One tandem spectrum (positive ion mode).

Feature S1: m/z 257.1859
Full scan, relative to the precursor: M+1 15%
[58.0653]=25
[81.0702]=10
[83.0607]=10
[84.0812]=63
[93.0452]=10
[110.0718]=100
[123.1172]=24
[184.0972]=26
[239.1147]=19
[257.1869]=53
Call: Tentative composition C13H25N2O3+. This spectrum alone may not be enough to confirm it. Observed at 6.2 min. Collision energy 35.
Fragment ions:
58.0653 C3H8N+
81.0702 C6H9+
83.0607 C4H7N2+
84.0812 C5H10N+
93.0452 C5H5N2+
123.1172 C9H15+
184.0972 C9H14NO3+ (C4H11N lost)
257.1869 C13H25N2O3+ (precursor)

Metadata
Sample origin: Vibrio cholerae
Acquired on: Thermo Fusion Orbitrap
Strain: N16961 background
Material: bacterial cells
Method: hilic pos
This injection: factor: mutanat; sample source: Bacterial origin
Project: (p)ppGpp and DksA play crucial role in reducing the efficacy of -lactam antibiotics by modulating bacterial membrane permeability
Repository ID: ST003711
